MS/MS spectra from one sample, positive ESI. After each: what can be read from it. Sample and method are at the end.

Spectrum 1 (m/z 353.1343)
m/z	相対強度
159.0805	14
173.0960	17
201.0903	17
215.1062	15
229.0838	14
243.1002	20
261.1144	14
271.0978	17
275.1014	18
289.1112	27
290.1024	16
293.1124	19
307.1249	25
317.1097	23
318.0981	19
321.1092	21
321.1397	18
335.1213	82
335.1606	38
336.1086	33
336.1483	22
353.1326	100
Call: Precursor loses NH3 to 336.1086, CH4O to 321.1092, H2O + NH3 to 318.0981. Fragments with one fitting formula: 159.0805 C11H11O+. No confident formula. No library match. Retention 181 s.

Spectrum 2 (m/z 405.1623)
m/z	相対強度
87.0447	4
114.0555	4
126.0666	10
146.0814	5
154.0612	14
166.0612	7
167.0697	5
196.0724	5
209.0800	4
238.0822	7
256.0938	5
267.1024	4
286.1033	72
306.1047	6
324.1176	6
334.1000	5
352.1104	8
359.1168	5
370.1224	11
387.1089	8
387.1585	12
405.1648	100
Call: Fragments with one fitting formula: 166.0612 C7H8N3O2+, 154.0612 C6H8N3O2+, 146.0814 C6H12NO3+, 126.0666 C5H8N3O+, 114.0555 C5H8NO2+, 87.0447 C4H7O2+. Tentative formulas, best first: C15H25N4O9+ (score 0.14, explains 63%). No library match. Retention 183 s.

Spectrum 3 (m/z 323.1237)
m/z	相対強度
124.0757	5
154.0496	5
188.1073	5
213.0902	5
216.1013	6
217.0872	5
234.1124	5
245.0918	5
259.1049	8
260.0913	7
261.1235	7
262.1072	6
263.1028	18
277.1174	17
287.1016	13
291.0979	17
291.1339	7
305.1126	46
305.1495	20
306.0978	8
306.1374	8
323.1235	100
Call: Ion formula C15H19N2O6+; adduct and structure open. Retention 162 s.

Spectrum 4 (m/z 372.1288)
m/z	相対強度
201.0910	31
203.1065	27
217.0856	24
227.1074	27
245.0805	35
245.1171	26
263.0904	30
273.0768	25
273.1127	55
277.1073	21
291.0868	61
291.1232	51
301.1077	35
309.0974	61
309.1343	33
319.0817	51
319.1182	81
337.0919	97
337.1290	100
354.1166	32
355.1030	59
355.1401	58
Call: Ion formula C16H22NO9+; adduct and structure open. Retention 165 s.
Peak formulas, by exact mass: 355.1030 C16H19O9+ loss of NH3 | 337.0919 C16H17O8+ loss of H2O + NH3 | 319.0817 C16H15O7+ loss of 2 H2O + NH3 | 309.0974 C15H17O7+ loss of CH5NO2 | 291.0868 C15H15O6+ loss of CH7NO3 | 277.1073 C15H17O5+ loss of CH5NO4 | 273.0768 C15H13O5+ loss of CH9NO4 | 245.1171 C15H17O3+ | 245.0805 C14H13O4+ | 227.1074 C15H15O2+ | 217.0856 C13H13O3+ | 203.1065 C13H15O2+ | 201.0910 C13H13O2+

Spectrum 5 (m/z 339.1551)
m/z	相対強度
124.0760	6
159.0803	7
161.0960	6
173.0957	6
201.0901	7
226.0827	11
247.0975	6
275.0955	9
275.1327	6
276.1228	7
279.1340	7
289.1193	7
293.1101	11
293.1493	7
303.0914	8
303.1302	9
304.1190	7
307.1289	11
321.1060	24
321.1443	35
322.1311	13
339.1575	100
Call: Ion formula C16H23N2O6+; adduct and structure open. Retention 170 s.

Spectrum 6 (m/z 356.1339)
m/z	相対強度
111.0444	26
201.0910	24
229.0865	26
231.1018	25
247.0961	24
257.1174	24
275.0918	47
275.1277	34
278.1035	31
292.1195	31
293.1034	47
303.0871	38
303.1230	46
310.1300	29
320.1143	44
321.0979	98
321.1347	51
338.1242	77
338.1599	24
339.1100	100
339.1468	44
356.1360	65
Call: Ion formula C16H22NO8+; adduct and structure open. Retention 179 s.
Peak formulas, by exact mass: 356.1360 C16H22NO8+ precursor | 338.1242 C16H20NO7+ loss of H2O | 321.0979 C16H17O7+ loss of H2O + NH3 | 320.1143 C16H18NO6+ loss of 2 H2O | 310.1300 C15H20NO6+ loss of CH2O2 | 303.0871 C16H15O6+ loss of 2 H2O + NH3 | 293.1034 C15H17O6+ loss of CH5NO2 | 292.1195 C15H18NO5+ loss of CH2O2 + H2O | 278.1035 C14H16NO5+ loss of C2H6O3 | 275.0918 C15H15O5+ loss of CH7NO3 | 231.1018 C14H15O3+ | 229.0865 C14H13O3+ | 201.0910 C13H13O2+ | 111.0444 C6H7O2+

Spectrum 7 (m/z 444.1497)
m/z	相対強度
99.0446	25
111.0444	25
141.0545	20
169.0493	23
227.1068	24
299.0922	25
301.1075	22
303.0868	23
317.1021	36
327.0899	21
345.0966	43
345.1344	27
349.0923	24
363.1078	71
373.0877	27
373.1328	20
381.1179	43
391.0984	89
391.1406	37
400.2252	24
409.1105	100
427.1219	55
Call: C19H26NO11+; most likely C19H22O11 as [M+NH4]+. No structure assigned. Retention 159 s.
Peak formulas, by exact mass: 381.1179 C18H21O9+ loss of CH5NO2 | 363.1078 C18H19O8+ loss of CH7NO3 | 349.0923 C17H17O8+ loss of C2H9NO3 | 317.1021 C17H17O6+ | 303.0868 C16H15O6+ | 301.1075 C17H17O5+ | 299.0922 C17H15O5+ | 227.1068 C15H15O2+ | 169.0493 C8H9O4+ | 141.0545 C7H9O3+ | 111.0444 C6H7O2+ | 99.0446 C5H7O2+

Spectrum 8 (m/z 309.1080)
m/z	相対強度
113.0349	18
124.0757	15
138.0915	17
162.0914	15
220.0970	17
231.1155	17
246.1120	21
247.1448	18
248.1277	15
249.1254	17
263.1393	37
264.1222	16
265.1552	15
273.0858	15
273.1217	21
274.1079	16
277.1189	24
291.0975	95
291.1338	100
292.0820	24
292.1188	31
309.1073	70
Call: Tentative composition C14H17N2O6+. Retention 181 s.

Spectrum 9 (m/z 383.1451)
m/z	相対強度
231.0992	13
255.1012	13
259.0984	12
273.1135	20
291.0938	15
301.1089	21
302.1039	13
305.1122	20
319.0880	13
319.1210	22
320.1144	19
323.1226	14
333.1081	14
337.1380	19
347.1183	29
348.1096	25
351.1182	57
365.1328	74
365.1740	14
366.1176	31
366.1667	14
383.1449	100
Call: Tentative composition C17H23N2O8+. This scan alone may not settle the call. Retention 172 s.

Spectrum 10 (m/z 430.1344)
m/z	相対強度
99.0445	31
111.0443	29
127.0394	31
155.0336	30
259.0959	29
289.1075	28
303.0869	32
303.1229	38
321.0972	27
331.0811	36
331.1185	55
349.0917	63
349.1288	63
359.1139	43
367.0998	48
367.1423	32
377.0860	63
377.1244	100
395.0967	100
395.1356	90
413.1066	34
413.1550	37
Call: C18H24NO11+; most likely C18H20O11 as [M+NH4]+. No structure assigned. Retention 167 s.

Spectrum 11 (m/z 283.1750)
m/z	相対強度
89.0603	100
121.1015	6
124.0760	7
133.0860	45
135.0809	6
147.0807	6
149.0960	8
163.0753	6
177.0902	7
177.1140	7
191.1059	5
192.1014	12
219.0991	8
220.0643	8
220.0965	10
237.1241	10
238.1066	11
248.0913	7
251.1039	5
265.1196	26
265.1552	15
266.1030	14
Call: Fragments with one fitting formula: 135.0809 C9H11O+, 133.0860 C6H13O3+, 124.0760 C7H10NO+, 89.0603 C4H9O2+. Tentative formulas, best first: C12H27O7+ (score 0.33, explains 34%). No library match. Retention 174 s.

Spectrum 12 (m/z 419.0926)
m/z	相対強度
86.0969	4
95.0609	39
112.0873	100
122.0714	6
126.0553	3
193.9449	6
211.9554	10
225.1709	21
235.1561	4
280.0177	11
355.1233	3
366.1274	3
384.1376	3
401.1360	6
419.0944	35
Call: Fragments with one fitting formula: 122.0714 C6H8N3+, 112.0873 C5H10N3+, 95.0609 C5H7N2+. No confident formula. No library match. Retention 170 s.

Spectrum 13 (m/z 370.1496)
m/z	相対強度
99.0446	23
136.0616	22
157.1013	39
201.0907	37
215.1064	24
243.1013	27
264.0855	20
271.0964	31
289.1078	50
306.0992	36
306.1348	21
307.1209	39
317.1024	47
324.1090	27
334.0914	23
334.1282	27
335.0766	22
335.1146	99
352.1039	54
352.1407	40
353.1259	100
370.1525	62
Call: Ion formula C17H24NO8+; adduct and structure open. Retention 173 s.
Peak formulas, by exact mass: 370.1525 C17H24NO8+ precursor | 352.1407 C17H22NO7+ loss of H2O | 324.1090 C15H18NO7+ loss of C2H6O | 317.1024 C17H17O6+ loss of 2 H2O + NH3 | 306.1348 C16H20NO5+ loss of CH2O2 + H2O | 289.1078 C16H17O5+ loss of CH7NO3 | 271.0964 C16H15O4+ loss of CH9NO4 | 243.1013 C15H15O3+ | 215.1064 C14H15O2+ | 201.0907 C13H13O2+ | 157.1013 C12H13+ | 99.0446 C5H7O2+

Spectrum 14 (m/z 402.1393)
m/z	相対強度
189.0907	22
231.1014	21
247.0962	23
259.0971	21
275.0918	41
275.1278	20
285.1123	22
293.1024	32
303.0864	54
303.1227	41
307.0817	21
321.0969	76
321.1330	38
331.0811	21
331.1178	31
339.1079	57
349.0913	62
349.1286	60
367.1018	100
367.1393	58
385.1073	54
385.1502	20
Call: C17H24NO10+; most likely C17H20O10 as [M+NH4]+. No structure assigned. Retention 175 s.
Peak formulas, by exact mass: 339.1079 C16H19O8+ loss of CH5NO2 | 331.0811 C17H15O7+ loss of H9NO3 | 321.0969 C16H17O7+ loss of CH7NO3 | 307.0817 C15H15O7+ loss of C2H9NO3 | 303.0864 C16H15O6+ loss of CH9NO4 | 293.1024 C15H17O6+ | 275.1278 C16H19O4+ | 275.0918 C15H15O5+ | 259.0971 C15H15O4+ | 247.0962 C14H15O4+ | 231.1014 C14H15O3+ | 189.0907 C12H13O2+

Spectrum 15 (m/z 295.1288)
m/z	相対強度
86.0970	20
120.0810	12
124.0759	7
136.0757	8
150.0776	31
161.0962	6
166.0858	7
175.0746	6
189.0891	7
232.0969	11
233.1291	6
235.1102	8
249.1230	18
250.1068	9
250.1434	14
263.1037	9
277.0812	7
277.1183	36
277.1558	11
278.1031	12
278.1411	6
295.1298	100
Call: [M+H]+ of C14H18N2O5; a weak lead is NC(=O)CCC(NC(Cc1ccccc1)C(=O)O)C(=O)O or something close to it. Retention 170 s.
Peak formulas, by exact mass: 295.1298 C14H19N2O5+ precursor | 278.1031 C14H16NO5+ loss of NH3 | 277.1183 C14H17N2O4+ loss of H2O | 263.1037 C13H15N2O4+ loss of CH4O | 233.1291 C13H17N2O2+ loss of CH2O3 | 232.0969 C13H14NO3+ loss of CH5NO2 | 166.0858 C9H12NO2+ | 161.0962 C11H13O+ | 136.0757 C8H10NO+ | 124.0759 C7H10NO+ | 120.0810 C8H10N+ | 86.0970 C5H12N+
Possible structures for C14H18N2O5 [M+H]+ (probability): 0.10 NC(=O)CCC(NC(Cc1ccccc1)C(=O)O)C(=O)O | 0.03 Glutamylphenylalanine, NC(CCC(=O)NC(Cc1ccccc1)C(=O)O)C(=O)O | 0.87 something else

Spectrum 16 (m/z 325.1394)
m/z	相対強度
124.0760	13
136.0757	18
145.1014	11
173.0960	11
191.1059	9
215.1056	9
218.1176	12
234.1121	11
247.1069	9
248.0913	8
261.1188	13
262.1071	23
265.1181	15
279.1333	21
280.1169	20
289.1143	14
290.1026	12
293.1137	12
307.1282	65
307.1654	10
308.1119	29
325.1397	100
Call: Ion formula C15H21N2O6+; adduct and structure open. Retention 174 s.

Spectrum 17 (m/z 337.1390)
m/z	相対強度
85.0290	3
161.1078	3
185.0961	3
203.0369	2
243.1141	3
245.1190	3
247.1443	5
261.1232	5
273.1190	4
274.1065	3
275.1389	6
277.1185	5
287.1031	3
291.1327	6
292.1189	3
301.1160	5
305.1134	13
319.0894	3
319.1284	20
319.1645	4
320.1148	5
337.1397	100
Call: Ion formula C16H21N2O6+; adduct and structure open. Retention 177 s.
Peak formulas, by exact mass: 337.1397 C16H21N2O6+ precursor | 305.1134 C15H17N2O5+ loss of CH4O | 292.1189 C15H18NO5+ loss of CH3NO | 287.1031 C15H15N2O4+ loss of CH6O2 | 277.1185 C14H17N2O4+ loss of C2H4O2 | 275.1389 C15H19N2O3+ loss of CH2O3 | 261.1232 C14H17N2O3+ loss of C2H4O3 | 247.1443 C14H19N2O2+ loss of C2H2O4 | 243.1141 C14H15N2O2+ loss of C2H6O4 | 185.0961 C13H13O+ | 161.1078 C10H13N2+ | 85.0290 C4H5O2+

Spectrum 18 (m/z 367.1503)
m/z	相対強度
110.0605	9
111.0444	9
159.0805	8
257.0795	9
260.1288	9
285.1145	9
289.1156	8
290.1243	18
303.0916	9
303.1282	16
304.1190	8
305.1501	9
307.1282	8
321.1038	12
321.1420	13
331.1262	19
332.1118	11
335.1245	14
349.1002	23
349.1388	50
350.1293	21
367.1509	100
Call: Tentative composition C17H23N2O7+. This scan alone may not settle the call. Retention 160 s.

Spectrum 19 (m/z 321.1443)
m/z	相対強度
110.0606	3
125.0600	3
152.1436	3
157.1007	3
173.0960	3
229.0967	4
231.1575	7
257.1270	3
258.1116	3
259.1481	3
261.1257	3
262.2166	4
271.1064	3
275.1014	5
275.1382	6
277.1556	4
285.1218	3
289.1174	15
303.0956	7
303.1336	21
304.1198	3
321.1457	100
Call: Ion formula C16H21N2O5+; adduct and structure open. This scan alone may not settle the call. Retention 169 s.

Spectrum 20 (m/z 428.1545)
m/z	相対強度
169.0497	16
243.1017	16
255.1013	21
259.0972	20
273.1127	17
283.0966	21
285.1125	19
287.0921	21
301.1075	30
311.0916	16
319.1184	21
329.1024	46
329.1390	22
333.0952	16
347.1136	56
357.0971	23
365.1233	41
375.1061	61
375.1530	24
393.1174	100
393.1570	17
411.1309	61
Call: Ion formula C19H26NO10+; adduct and structure open. Retention 177 s.
Peak formulas, by exact mass: 411.1309 C19H23O10+ loss of NH3 | 375.1530 C16H25NO9+• | 365.1233 C18H21O8+ loss of CH5NO2 | 357.0971 C19H17O7+ loss of H9NO3 | 347.1136 C18H19O7+ loss of CH7NO3 | 329.1024 C18H17O6+ loss of CH9NO4 | 319.1184 C17H19O6+ | 311.0916 C18H15O5+ | 301.1075 C17H17O5+ | 287.0921 C16H15O5+ | 285.1125 C17H17O4+ | 283.0966 C17H15O4+ | 273.1127 C16H17O4+ | 259.0972 C15H15O4+ | 255.1013 C16H15O3+ | 243.1017 C15H15O3+ | 169.0497 C8H9O4+

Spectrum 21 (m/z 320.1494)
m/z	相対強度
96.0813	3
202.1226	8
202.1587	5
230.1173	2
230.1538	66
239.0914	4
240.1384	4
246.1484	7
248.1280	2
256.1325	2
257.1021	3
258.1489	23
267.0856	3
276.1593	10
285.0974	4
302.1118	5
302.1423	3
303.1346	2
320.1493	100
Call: C17H22NO5+; most likely C17H21NO5 as [M+H]+. No structure assigned. Retention 172 s.
Peak formulas, by exact mass: 320.1493 C17H22NO5+ precursor | 276.1593 C16H22NO3+ loss of CO2 | 258.1489 C16H20NO2+ loss of CH2O3 | 240.1384 C16H18NO+ loss of CH4O4 | 239.0914 C12H15O5+ loss of C5H7N | 230.1538 C15H20NO+ loss of C2H2O4 | 202.1587 C14H20N+ | 202.1226 C13H16NO+ | 96.0813 C6H10N+

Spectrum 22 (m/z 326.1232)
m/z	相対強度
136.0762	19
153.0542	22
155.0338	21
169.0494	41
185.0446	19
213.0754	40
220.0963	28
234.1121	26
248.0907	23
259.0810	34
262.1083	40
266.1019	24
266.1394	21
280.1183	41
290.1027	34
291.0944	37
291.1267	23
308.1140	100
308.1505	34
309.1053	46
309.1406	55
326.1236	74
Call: Tentative composition C15H20NO7+. Retention 178 s.
Peak formulas, by exact mass: 326.1236 C15H20NO7+ precursor | 308.1140 C15H18NO6+ loss of H2O | 290.1027 C15H16NO5+ loss of 2 H2O | 280.1183 C14H18NO5+ loss of CH2O2 | 262.1083 C14H16NO4+ loss of CH2O2 + H2O | 259.0810 C11H15O7+ loss of C4H5N | 234.1121 C13H16NO3+ loss of C2H4O4 | 213.0754 C10H13O5+ | 185.0446 C8H9O5+ | 169.0494 C8H9O4+ | 155.0338 C7H7O4+ | 153.0542 C8H9O3+ | 136.0762 C8H10NO+

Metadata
Source given for the study: environmental samples
MS platform: Q Exactive
Preparation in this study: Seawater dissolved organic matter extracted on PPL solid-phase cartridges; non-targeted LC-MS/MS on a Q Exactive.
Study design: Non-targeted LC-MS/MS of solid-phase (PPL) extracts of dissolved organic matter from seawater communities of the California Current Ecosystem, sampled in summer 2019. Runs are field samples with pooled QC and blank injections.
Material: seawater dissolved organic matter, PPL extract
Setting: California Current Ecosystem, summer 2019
Extract: PPL solid-phase extraction
Project: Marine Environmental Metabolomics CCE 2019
